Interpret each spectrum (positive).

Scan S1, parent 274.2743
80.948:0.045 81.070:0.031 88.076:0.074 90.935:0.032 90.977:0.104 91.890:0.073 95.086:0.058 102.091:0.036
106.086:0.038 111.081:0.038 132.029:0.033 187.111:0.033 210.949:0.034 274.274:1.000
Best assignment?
Best ion formula, uncertain: C16H36NO2+. Retention time: 4.4 min.

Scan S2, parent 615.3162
146.058:0.145[C7H9NNaO+] 168.102:0.066[C9H14NO2+] 202.084:0.887[C10H13NNaO2+] 203.088:0.069 313.152:1.000 314.156:0.106 315.169:0.133[C16H24N2NaO3+] 325.152:0.347
Annotation?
Likely Urobilinogen, CCC1=C(C)C(Cc2[nH]c(Cc3[nH]c(CC4NC(=O)C(C)=C4CC)c(C)c3CCC(=O)O)c(CCC(=O)O)c2C)NC1=O (C33H44N4O6, [M+Na]+). Likely class: Tetrapyrroles and derivatives. Confidence 0.72. Retention time: 4.4 min.
Candidates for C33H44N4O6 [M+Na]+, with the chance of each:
Urobilinogen, CCC1=C(C)C(Cc2[nH]c(Cc3[nH]c(CC4NC(=O)C(C)=C4CC)c(C)c3CCC(=O)O)c(CCC(=O)O)c2C)NC1=O, p=0.72
CCC1=C(C)C(Cc2[nH]c(Cc3[nH]c(CC4NC(=O)C(CC)=C4C)c(C)c3CCC(=O)O)c(CCC(=O)O)c2C)NC1=O, p=0.08
something else, p=0.20

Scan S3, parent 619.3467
148.074:0.254[C7H11NNaO+] 202.084:0.942[C10H13NNaO2+] 203.088:0.107 315.168:1.000[C16H24N2NaO3+] 316.172:0.189 327.168:0.196[C17H24N2NaO3+]
Annotation?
Likely Stercobilinogen, CCC1C(=O)NC(Cc2[nH]c(Cc3[nH]c(CC4NC(=O)C(C)C4CC)c(C)c3CCC(=O)O)c(CCC(=O)O)c2C)C1C (C33H48N4O6, [M+Na]+). Confidence 0.77. Retention time: 4.5 min.
Candidates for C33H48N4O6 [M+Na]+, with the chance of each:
Stercobilinogen, CCC1C(=O)NC(Cc2[nH]c(Cc3[nH]c(CC4NC(=O)C(C)C4CC)c(C)c3CCC(=O)O)c(CCC(=O)O)c2C)C1C, p=0.77
something else, p=0.23

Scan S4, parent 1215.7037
63.062:0.077 148.074:0.120[C7H11NNaO+] 202.085:0.795 276.706:0.081 312.786:0.075 315.168:1.000 316.172:0.173 327.168:0.216
639.179:0.083 746.353:0.087 898.408:0.078 918.406:0.103[C49H59N4NaO12+•] 952.800:0.082 1125.291:0.082
Best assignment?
Best ion formula, uncertain: C66H96N8NaO12+. Confidence 0.88. Retention time: 4.5 min.
Candidates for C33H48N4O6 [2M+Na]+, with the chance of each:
Stercobilinogen, CCC1C(=O)NC(Cc2[nH]c(Cc3[nH]c(CC4NC(=O)C(C)C4CC)c(C)c3CCC(=O)O)c(CCC(=O)O)c2C)C1C, p=0.30
something else, p=0.70

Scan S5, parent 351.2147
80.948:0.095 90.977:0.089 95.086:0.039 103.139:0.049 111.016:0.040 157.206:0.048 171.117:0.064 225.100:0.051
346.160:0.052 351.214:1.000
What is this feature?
Best ion formula, uncertain: C18H32NaO5+. This ion alone may not settle the call. Retention time: 4.5 min.

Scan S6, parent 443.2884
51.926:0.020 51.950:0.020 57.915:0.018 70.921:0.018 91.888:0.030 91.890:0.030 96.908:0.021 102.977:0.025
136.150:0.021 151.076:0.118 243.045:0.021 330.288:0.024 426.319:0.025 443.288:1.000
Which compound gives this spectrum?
Best ion formula, uncertain: C24H40N2NaO4+. This ion alone may not settle the call. Retention time: 4.5 min.

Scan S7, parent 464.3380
81.070:0.068[C6H9+] 95.086:0.064[C7H11+] 109.102:0.099[C8H13+] 251.180:0.068[C19H23+] 261.145:0.096 269.191:0.078 286.193:0.083 393.281:0.116[C27H37O2+ (H9NO3 lost)]
403.296:0.388 411.292:0.217[C27H39O3+ (2 H2O + NH3 lost)] 412.294:0.070 413.307:0.079 429.300:1.000[C27H41O4+ (H2O + NH3 lost)] 430.304:0.446
Identity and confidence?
C27H46NO5+; most likely C27H42O5 as [M+NH4]+. No structure assigned. Likely class: Steroids and steroid derivatives. Confidence 0.71. Retention time: 4.5 min.

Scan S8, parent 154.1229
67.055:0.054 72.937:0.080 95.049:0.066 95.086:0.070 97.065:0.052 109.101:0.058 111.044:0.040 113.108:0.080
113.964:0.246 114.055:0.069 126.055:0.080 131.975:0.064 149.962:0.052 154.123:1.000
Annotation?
Best ion formula, uncertain: C9H16NO+. Retention time: 4.6 min.

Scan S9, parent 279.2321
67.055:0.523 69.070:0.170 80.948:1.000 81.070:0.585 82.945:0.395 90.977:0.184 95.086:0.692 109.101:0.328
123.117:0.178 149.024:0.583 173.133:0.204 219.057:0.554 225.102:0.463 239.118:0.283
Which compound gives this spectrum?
The ion is C18H31O2+. Retention time: 4.6 min.

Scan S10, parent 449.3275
61.040:0.191 109.101:0.182[C8H13+] 145.102:0.235[C11H13+] 147.117:0.409[C11H15+] 253.195:0.166 285.185:0.176 325.253:0.609 353.248:0.226[C24H33O2+ (C3H12O3 lost)]
371.258:1.000[C24H35O3+ (C3H10O2 lost)] 372.262:0.246 389.269:0.197[C24H37O4+ (C3H8O lost)] 395.294:0.311[C27H39O2+ (3 H2O lost)] 397.310:0.245 413.305:0.344[C27H41O3+ (2 H2O lost)]
Annotation?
Best ion formula, uncertain: C27H45O5+. Confidence 0.56. Retention time: 4.7 min.

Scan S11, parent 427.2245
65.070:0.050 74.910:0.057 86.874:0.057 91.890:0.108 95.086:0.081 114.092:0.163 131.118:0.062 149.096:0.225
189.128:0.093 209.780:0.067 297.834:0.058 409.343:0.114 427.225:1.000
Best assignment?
Best ion formula, uncertain: C24H36KO4+. This ion alone may not settle the call. Retention time: 4.8 min.

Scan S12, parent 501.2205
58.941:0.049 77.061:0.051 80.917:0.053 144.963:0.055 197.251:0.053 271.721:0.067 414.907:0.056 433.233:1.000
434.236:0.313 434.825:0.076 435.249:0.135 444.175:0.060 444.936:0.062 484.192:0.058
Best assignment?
Candidate ion formulas, none certain: C30H33N2O3S+ (score 0.35, explains 36%). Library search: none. Retention time: 4.8 min.

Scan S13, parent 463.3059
145.102:0.042[C11H13+] 159.117:0.066[C12H15+] 253.195:0.366[C19H25+] 254.199:0.080 271.206:1.000[C19H27O+] 272.209:0.204 289.216:0.264[C19H29O2+] 290.220:0.068
463.305:0.081[C27H43O6+ (precursor)]
Which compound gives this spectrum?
C27H43O6+; most likely C27H42O6 as [M+H]+. No structure assigned. Confidence 0.83. Retention time: 4.9 min.

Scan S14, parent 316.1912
60.045:0.119[C2H6NO+] 83.086:0.090[C6H11+] 86.097:1.000[C5H12N+ (*N1CCCCC1)] 95.086:0.145[C7H11+] 97.065:0.161[C6H9O+] 109.065:0.101[C7H9O+] 112.076:0.180[C6H10NO+ (*C(=O)N1CCCCC1)] 135.044:0.968[C8H7O2+]
168.139:0.084[C10H18NO+ (*CCCCC(=O)N1CCCCC1)] 194.154:0.156[C12H20NO+ (*C=CCCCCC(=O)N1CCCCC1)] 213.091:0.121[C14H13O2+] 231.102:0.110[C14H15O3+ (*C(=O)CCCCC=Cc1ccc2c(c1)OCO2)] 298.311:0.088 316.191:0.580[C19H26NO3+ (precursor)]
Identity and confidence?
Likely piperettine, O=C(CCCCC=Cc1ccc2c(c1)OCO2)N1CCCCC1 (C19H25NO3, [M+H]+). Confidence 0.76. Retention time: 5.1 min.
Candidates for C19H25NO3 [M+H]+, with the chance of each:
piperettine, O=C(CCCCC=Cc1ccc2c(c1)OCO2)N1CCCCC1, p=0.76
something else, p=0.24

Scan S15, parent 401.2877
80.948:0.022 89.060:0.020[C4H9O2+] 90.977:0.031 91.890:0.021 101.060:0.020[C5H9O2+] 111.044:0.024[C6H7O2+] 115.037:0.373[C3H8NaO3+] 116.040:0.023
128.954:0.069 201.112:0.036[C10H17O4+] 243.100:0.018 309.240:0.024[C17H34NaO3+ (C3H8O3 lost)] 330.778:0.018 401.288:1.000[C20H42NaO6+ (precursor)]
Best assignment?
C20H42NaO6+; most likely C20H42O6 as [M+Na]+. No structure assigned. This ion alone may not settle the call. Confidence 0.72. Retention time: 5.1 min.

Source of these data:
Source: Homo sapiens
Acquired on: Q Exactive
Preparation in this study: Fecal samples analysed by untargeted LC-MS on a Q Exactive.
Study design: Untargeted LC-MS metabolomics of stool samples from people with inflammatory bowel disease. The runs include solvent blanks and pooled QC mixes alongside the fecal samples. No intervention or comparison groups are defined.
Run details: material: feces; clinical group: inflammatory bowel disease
Study: IBD Stool Samples Metabolomics
